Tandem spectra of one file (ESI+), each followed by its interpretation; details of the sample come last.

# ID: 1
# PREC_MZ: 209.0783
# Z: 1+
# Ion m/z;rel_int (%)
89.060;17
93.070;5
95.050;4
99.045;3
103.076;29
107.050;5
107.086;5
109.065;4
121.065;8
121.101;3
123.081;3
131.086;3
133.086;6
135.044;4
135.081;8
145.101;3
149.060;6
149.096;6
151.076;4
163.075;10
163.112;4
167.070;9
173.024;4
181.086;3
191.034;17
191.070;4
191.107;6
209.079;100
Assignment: C9H14NaO4+; most likely C9H14O4 as [M+Na]+. No structure assigned. A better scan would help confirm this. Retention 2.6 min.
Peak assignments: m/z 89.060 C4H9O2+; m/z 93.070 C7H9+; m/z 95.050 C6H7O+; m/z 99.045 C5H7O2+; m/z 103.076 C5H11O2+; m/z 107.050 C7H7O+; m/z 107.086 C8H11+; m/z 109.065 C7H9O+; m/z 121.065 C8H9O+ loss of CH5NaO3; m/z 135.044 C8H7O2+ loss of CH7NaO2; m/z 149.060 C9H9O2+ loss of H5NaO2; m/z 151.076 C9H11O2+ loss of H3NaO2; m/z 167.070 C9H11O3+ loss of H3NaO; m/z 209.079 C9H14NaO4+ (precursor)

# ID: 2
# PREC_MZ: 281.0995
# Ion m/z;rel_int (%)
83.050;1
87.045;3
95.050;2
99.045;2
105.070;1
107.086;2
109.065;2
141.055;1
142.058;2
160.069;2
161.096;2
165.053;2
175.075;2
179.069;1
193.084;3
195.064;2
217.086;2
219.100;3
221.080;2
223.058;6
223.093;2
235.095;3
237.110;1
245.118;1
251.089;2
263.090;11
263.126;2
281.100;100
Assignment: C12H18NaO6+; most likely C12H18O6 as [M+Na]+. No structure assigned. Retention 2.7 min.
Peak assignments: m/z 83.050 C5H7O+; m/z 87.045 C4H7O2+; m/z 95.050 C6H7O+; m/z 99.045 C5H7O2+; m/z 105.070 C8H9+; m/z 107.086 C8H11+; m/z 109.065 C7H9O+; m/z 141.055 C7H9O3+; m/z 161.096 C11H13O+; m/z 165.053 C7H10NaO3+; m/z 175.075 C11H11O2+; m/z 179.069 C8H12NaO3+; m/z 193.084 C9H14NaO3+ loss of C3H4O3; m/z 195.064 C8H12NaO4+ loss of C4H6O2; m/z 219.100 C11H16NaO3+ loss of CH2O3; m/z 223.058 C9H12NaO5+ loss of C3H6O; m/z 235.095 C11H16NaO4+ loss of CH2O2; m/z 237.110 C11H18NaO4+ loss of CO2; m/z 251.089 C11H16NaO5+ loss of CH2O; m/z 263.090 C12H16NaO5+ loss of H2O; m/z 281.100 C12H18NaO6+ (precursor)

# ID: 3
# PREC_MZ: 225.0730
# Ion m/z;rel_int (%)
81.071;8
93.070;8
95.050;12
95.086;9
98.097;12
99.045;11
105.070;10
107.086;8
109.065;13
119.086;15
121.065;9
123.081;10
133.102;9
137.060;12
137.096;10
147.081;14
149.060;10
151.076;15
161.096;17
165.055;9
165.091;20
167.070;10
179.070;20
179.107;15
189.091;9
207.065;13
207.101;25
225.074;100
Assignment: Tentative composition C9H14NaO5+. Retention 2.7 min.
Peak assignments: m/z 81.071 C6H9+; m/z 93.070 C7H9+; m/z 95.050 C6H7O+; m/z 95.086 C7H11+; m/z 99.045 C5H7O2+; m/z 105.070 C8H9+; m/z 107.086 C8H11+; m/z 109.065 C7H9O+; m/z 121.065 C8H9O+; m/z 137.060 C8H9O2+ loss of CH5NaO3; m/z 149.060 C9H9O2+ loss of H5NaO3; m/z 151.076 C9H11O2+ loss of H3NaO3; m/z 165.055 C9H9O3+ loss of H5NaO2; m/z 167.070 C9H11O3+ loss of H3NaO2; m/z 225.074 C9H14NaO5+ (precursor)

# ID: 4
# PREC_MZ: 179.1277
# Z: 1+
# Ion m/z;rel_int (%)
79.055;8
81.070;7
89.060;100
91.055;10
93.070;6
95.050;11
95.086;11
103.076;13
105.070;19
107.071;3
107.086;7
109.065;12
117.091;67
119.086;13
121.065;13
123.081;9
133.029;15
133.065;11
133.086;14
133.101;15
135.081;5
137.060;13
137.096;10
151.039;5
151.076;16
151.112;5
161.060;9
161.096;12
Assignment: Tentatively 2-[2-(2-Ethoxyethoxy)ethoxy]ethanol, CCOCCOCCOCCO or a related isomer (C8H18O4, [M+H]+). Likely class: Organooxygen compounds. Retention 2.7 min.
Peak assignments: m/z 79.055 C6H7+; m/z 81.070 C6H9+ loss of C2H10O4; m/z 89.060 C4H9O2+ loss of C4H10O2; m/z 91.055 C7H7+ loss of CH12O4; m/z 93.070 C7H9+ loss of CH10O4; m/z 95.050 C6H7O+ loss of C2H12O3; m/z 95.086 C7H11+ loss of CH8O4; m/z 103.076 C5H11O2+ loss of C3H8O2; m/z 107.086 C8H11+ loss of H8O4; m/z 109.065 C7H9O+ loss of CH10O3; m/z 117.091 C6H13O2+ loss of C2H6O2
Structure candidates for C8H18O4 [M+H]+, most likely first: 2-[2-(2-Ethoxyethoxy)ethoxy]ethanol, CCOCCOCCOCCO: 0.27; something else: 0.73

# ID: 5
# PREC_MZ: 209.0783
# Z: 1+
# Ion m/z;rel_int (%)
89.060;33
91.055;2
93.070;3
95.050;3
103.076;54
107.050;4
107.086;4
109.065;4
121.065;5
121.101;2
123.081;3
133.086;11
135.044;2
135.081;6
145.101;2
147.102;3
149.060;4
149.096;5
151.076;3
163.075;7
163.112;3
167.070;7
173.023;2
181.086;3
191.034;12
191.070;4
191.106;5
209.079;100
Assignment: C9H14NaO4+; most likely C9H14O4 as [M+Na]+. No structure assigned. A better scan would help confirm this. Retention 2.7 min.
Peak assignments: m/z 89.060 C4H9O2+; m/z 91.055 C7H7+; m/z 93.070 C7H9+; m/z 95.050 C6H7O+; m/z 103.076 C5H11O2+; m/z 107.050 C7H7O+; m/z 107.086 C8H11+; m/z 109.065 C7H9O+; m/z 121.065 C8H9O+ loss of CH5NaO3; m/z 135.044 C8H7O2+ loss of CH7NaO2; m/z 149.060 C9H9O2+ loss of H5NaO2; m/z 151.076 C9H11O2+ loss of H3NaO2; m/z 167.070 C9H11O3+ loss of H3NaO; m/z 209.079 C9H14NaO4+ (precursor)

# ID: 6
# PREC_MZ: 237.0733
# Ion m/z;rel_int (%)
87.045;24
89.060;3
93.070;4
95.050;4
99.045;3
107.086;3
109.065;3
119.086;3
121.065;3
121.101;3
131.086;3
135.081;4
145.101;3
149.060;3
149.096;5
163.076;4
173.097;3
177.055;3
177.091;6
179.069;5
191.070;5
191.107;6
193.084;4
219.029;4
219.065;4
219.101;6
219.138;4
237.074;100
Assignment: C10H14NaO5+; most likely C10H14O5 as [M+Na]+. No structure assigned. Retention 2.8 min.
Peak assignments: m/z 87.045 C4H7O2+; m/z 89.060 C4H9O2+; m/z 93.070 C7H9+; m/z 95.050 C6H7O+; m/z 99.045 C5H7O2+; m/z 107.086 C8H11+; m/z 109.065 C7H9O+; m/z 119.086 C9H11+; m/z 121.065 C8H9O+; m/z 149.060 C9H9O2+ loss of CH5NaO3; m/z 163.076 C10H11O2+ loss of H3NaO3; m/z 177.055 C10H9O3+ loss of H5NaO2; m/z 179.069 C8H12NaO3+ loss of C2H2O2; m/z 193.084 C9H14NaO3+ loss of CO2; m/z 237.074 C10H14NaO5+ (precursor)

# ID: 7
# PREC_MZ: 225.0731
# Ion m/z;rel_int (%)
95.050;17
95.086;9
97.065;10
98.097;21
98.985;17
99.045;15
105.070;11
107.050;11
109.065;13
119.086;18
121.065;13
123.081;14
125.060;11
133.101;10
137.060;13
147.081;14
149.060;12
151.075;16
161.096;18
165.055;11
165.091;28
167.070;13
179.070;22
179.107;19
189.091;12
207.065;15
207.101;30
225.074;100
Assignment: Tentative composition C9H14NaO5+. Retention 2.8 min.
Peak assignments: m/z 95.050 C6H7O+; m/z 95.086 C7H11+; m/z 97.065 C6H9O+; m/z 99.045 C5H7O2+; m/z 105.070 C8H9+; m/z 107.050 C7H7O+; m/z 109.065 C7H9O+; m/z 121.065 C8H9O+; m/z 125.060 C7H9O2+; m/z 137.060 C8H9O2+ loss of CH5NaO3; m/z 149.060 C9H9O2+ loss of H5NaO3; m/z 151.075 C9H11O2+ loss of H3NaO3; m/z 165.055 C9H9O3+ loss of H5NaO2; m/z 167.070 C9H11O3+ loss of H3NaO2; m/z 225.074 C9H14NaO5+ (precursor)

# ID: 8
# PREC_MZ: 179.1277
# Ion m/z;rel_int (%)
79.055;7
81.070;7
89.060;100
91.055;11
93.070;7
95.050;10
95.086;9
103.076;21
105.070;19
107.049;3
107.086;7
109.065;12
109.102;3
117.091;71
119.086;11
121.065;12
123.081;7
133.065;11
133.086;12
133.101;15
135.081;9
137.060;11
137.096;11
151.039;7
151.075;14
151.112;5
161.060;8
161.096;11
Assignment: Tentatively 2-[2-(2-Ethoxyethoxy)ethoxy]ethanol, CCOCCOCCOCCO or a related isomer (C8H18O4, [M+H]+). Likely class: Organooxygen compounds. Retention 2.8 min.
Peak assignments: m/z 79.055 C6H7+; m/z 81.070 C6H9+ loss of C2H10O4; m/z 89.060 C4H9O2+ loss of C4H10O2; m/z 91.055 C7H7+ loss of CH12O4; m/z 93.070 C7H9+ loss of CH10O4; m/z 95.050 C6H7O+ loss of C2H12O3; m/z 95.086 C7H11+ loss of CH8O4; m/z 103.076 C5H11O2+ loss of C3H8O2; m/z 107.086 C8H11+ loss of H8O4; m/z 109.065 C7H9O+ loss of CH10O3; m/z 117.091 C6H13O2+ loss of C2H6O2
Structure candidates for C8H18O4 [M+H]+, most likely first: 2-[2-(2-Ethoxyethoxy)ethoxy]ethanol, CCOCCOCCOCCO: 0.27; something else: 0.73

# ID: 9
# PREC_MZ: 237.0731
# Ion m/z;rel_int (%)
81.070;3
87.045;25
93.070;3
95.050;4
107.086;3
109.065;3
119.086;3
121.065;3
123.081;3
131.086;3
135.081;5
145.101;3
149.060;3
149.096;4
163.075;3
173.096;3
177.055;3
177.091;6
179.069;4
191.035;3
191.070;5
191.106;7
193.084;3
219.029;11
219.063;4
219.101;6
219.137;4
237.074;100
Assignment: C10H14NaO5+; most likely C10H14O5 as [M+Na]+. No structure assigned. Retention 2.9 min.
Peak assignments: m/z 81.070 C6H9+; m/z 87.045 C4H7O2+; m/z 93.070 C7H9+; m/z 95.050 C6H7O+; m/z 107.086 C8H11+; m/z 109.065 C7H9O+; m/z 119.086 C9H11+; m/z 121.065 C8H9O+; m/z 149.060 C9H9O2+ loss of CH5NaO3; m/z 163.075 C10H11O2+ loss of H3NaO3; m/z 177.055 C10H9O3+ loss of H5NaO2; m/z 179.069 C8H12NaO3+ loss of C2H2O2; m/z 193.084 C9H14NaO3+ loss of CO2; m/z 219.063 C10H12NaO4+ loss of H2O; m/z 237.074 C10H14NaO5+ (precursor)

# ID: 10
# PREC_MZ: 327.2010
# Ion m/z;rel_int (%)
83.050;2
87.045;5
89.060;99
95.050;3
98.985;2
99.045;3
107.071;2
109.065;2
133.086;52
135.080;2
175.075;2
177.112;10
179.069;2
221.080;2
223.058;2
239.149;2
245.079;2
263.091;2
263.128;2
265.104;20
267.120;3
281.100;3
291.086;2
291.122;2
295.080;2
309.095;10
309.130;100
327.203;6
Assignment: Tentative composition C14H31O8+. Retention 2.9 min.
Peak assignments: m/z 87.045 C4H7O2+; m/z 89.060 C4H9O2+; m/z 177.112 C8H17O4+; m/z 327.203 C14H31O8+ (precursor)

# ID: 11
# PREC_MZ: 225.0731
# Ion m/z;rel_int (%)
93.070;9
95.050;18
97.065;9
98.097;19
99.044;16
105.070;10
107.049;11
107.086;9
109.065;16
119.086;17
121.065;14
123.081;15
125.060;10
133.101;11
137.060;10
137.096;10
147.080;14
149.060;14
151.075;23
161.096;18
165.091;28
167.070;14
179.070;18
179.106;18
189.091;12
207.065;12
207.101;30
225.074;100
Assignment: Tentative composition C9H14NaO5+. Retention 2.9 min.
Peak assignments: m/z 93.070 C7H9+; m/z 95.050 C6H7O+; m/z 97.065 C6H9O+; m/z 99.044 C5H7O2+; m/z 105.070 C8H9+; m/z 107.049 C7H7O+; m/z 107.086 C8H11+; m/z 109.065 C7H9O+; m/z 121.065 C8H9O+; m/z 125.060 C7H9O2+; m/z 137.060 C8H9O2+ loss of CH5NaO3; m/z 149.060 C9H9O2+ loss of H5NaO3; m/z 151.075 C9H11O2+ loss of H3NaO3; m/z 167.070 C9H11O3+ loss of H3NaO2; m/z 225.074 C9H14NaO5+ (precursor)

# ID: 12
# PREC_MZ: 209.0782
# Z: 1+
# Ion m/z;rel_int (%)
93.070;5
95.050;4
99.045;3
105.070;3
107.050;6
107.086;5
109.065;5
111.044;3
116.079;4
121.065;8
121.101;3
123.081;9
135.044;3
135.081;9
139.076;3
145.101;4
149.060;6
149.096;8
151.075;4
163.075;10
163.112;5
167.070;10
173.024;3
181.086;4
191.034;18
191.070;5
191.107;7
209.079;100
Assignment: Tentative composition C9H14NaO4+. May be an in-source fragment. Retention 3.0 min.
Peak assignments: m/z 93.070 C7H9+; m/z 95.050 C6H7O+; m/z 99.045 C5H7O2+; m/z 105.070 C8H9+; m/z 107.050 C7H7O+; m/z 107.086 C8H11+; m/z 109.065 C7H9O+; m/z 111.044 C6H7O2+ loss of C3H7NaO2; m/z 121.065 C8H9O+ loss of CH5NaO3; m/z 135.044 C8H7O2+ loss of CH7NaO2; m/z 139.076 C8H11O2+ loss of CH3NaO2; m/z 149.060 C9H9O2+ loss of H5NaO2; m/z 151.075 C9H11O2+ loss of H3NaO2; m/z 167.070 C9H11O3+ loss of H3NaO; m/z 209.079 C9H14NaO4+ (precursor)

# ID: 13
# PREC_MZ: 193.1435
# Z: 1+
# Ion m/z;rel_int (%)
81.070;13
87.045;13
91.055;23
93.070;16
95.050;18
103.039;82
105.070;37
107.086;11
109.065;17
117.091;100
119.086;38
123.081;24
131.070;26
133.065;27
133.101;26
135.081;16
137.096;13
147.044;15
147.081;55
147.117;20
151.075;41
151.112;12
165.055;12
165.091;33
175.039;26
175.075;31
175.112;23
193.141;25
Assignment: C9H21O4+; most likely C9H20O4 as [M+H]+. No structure assigned. Retention 3.0 min.

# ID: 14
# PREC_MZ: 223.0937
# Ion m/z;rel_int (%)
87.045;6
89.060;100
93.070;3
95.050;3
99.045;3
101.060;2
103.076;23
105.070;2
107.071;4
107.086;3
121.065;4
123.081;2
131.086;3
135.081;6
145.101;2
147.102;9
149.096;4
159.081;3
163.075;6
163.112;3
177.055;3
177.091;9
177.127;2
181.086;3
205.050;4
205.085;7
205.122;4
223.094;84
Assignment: Tentative composition C10H16NaO4+. Retention 3.0 min.
Peak assignments: m/z 87.045 C4H7O2+; m/z 89.060 C4H9O2+; m/z 103.076 C5H11O2+; m/z 107.071 C4H11O3+; m/z 147.102 C7H15O3+ loss of C3HNaO; m/z 149.096 C10H13O+ loss of H3NaO3; m/z 163.075 C10H11O2+ loss of H5NaO2; m/z 223.094 C10H16NaO4+ (precursor)

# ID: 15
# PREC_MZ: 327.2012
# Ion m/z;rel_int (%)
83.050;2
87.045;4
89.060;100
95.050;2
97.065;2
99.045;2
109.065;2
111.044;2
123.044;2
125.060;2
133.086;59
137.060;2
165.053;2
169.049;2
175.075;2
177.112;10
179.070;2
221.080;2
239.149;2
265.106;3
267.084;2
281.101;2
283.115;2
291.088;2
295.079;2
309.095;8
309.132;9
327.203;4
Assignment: Tentatively heptaethylene glycol, OCCOCCOCCOCCOCCOCCOCCO or a related isomer (C14H30O8, [M+H]+). Retention 3.0 min.
Peak assignments: m/z 89.060 C4H9O2+; m/z 177.112 C8H17O4+; m/z 327.203 C14H31O8+ (precursor)
Structure candidates for C14H30O8 [M+H]+, most likely first: heptaethylene glycol, OCCOCCOCCOCCOCCOCCOCCO: 0.13; something else: 0.87

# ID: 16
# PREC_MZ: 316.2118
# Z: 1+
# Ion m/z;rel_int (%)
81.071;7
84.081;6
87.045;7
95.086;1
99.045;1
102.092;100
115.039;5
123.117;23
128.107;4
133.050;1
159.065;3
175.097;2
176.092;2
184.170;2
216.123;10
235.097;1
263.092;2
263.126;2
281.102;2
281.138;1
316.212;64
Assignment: C16H30NO5+; most likely C16H29NO5 as [M+H]+. No structure assigned. Likely class: Fatty Acyls. Retention 3.1 min.
Peak assignments: m/z 81.071 C6H9+; m/z 84.081 C5H10N+; m/z 87.045 C4H7O2+; m/z 102.092 C5H12NO+; m/z 115.039 C5H7O3+; m/z 123.117 C9H15+; m/z 128.107 C7H14NO+; m/z 216.123 C10H18NO4+; m/z 316.212 C16H30NO5+ (precursor)
Structure candidates for C16H29NO5 [M+H]+, most likely first: COC(=O)CCC(=O)OCCN1C(C)(C)CC(O)CC1(C)C: 0.11; CC1(C)CC(OC(=O)CCCC(=O)O)CC(C)(C)N1CCO (in silico): 0.03; COC(=O)CCC(=O)OC1CC(C)(C)N(CCO)C(C)(C)C1 (in silico): 0.03; something else: 0.83

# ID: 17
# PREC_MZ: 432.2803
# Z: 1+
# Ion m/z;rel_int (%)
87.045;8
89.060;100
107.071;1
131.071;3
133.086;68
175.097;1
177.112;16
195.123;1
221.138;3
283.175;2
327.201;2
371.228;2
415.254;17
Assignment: [M+NH4]+ of C18H38O10, probably Nonaethylene glycol, OCCOCCOCCOCCOCCOCCOCCOCCOCCO. Likely class: Organooxygen compounds. Retention 3.1 min.
Peak assignments: m/z 87.045 C4H7O2+; m/z 89.060 C4H9O2+ (*CCOCCO); m/z 177.112 C8H17O4+ (*CCOCCOCCOCCO); m/z 415.254 C18H39O10+ loss of NH3
Structure candidates for C18H38O10 [M+NH4]+, most likely first: Nonaethylene glycol, OCCOCCOCCOCCOCCOCCOCCOCCOCCO: 0.88; something else: 0.12

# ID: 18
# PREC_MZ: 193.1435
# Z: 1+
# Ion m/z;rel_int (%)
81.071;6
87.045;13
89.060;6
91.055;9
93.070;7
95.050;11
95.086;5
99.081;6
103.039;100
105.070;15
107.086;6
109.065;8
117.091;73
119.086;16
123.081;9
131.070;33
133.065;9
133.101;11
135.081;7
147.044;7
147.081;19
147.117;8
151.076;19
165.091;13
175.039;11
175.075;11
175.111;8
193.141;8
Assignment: C9H21O4+; most likely C9H20O4 as [M+H]+. No structure assigned. Retention 3.1 min.
Peak assignments: m/z 81.071 C6H9+; m/z 87.045 C4H7O2+; m/z 89.060 C4H9O2+; m/z 91.055 C7H7+; m/z 93.070 C7H9+; m/z 95.050 C6H7O+ loss of C3H14O3; m/z 95.086 C7H11+ loss of C2H10O4; m/z 99.081 C6H11O+ loss of C3H10O3; m/z 103.039 C4H7O3+ loss of C5H14O; m/z 105.070 C8H9+ loss of CH12O4; m/z 107.086 C8H11+ loss of CH10O4; m/z 109.065 C7H9O+ loss of C2H12O3; m/z 117.091 C6H13O2+ loss of C3H8O2; m/z 131.070 C6H11O3+ loss of C3H10O

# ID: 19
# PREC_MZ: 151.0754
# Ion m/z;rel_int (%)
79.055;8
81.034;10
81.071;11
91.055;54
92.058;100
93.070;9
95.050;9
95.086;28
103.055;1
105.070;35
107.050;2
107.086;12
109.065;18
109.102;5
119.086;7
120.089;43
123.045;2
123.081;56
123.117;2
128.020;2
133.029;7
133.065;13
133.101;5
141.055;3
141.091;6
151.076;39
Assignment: Ion formula C9H11O2+; adduct and structure open. Retention 3.1 min.
Peak assignments: m/z 79.055 C6H7+ loss of C3H4O2; m/z 81.034 C5H5O+ loss of C4H6O; m/z 81.071 C6H9+ loss of C3H2O2; m/z 91.055 C7H7+ loss of C2H4O2; m/z 93.070 C7H9+ loss of C2H2O2; m/z 95.050 C6H7O+ loss of C3H4O; m/z 95.086 C7H11+ loss of C2O2; m/z 105.070 C8H9+ loss of CH2O2; m/z 107.086 C8H11+ loss of CO2; m/z 109.065 C7H9O+ loss of C2H2O; m/z 133.065 C9H9O+ loss of H2O; m/z 151.076 C9H11O2+ (precursor)

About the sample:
Source given for the study: Lingulodinium
Mass spectrometer: Q Exactive
Study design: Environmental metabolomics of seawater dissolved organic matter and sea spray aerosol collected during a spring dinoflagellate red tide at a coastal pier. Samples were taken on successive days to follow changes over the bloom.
Preparation in this study: PPL solid-phase extraction of seawater DOM and sea spray aerosol samples; untargeted LC-MS/MS on a Q Exactive in positive mode.
This injection: method: positive mode; setting: coastal pier, red tide bloom; material: sea spray aerosol (PPL extracted)
Title: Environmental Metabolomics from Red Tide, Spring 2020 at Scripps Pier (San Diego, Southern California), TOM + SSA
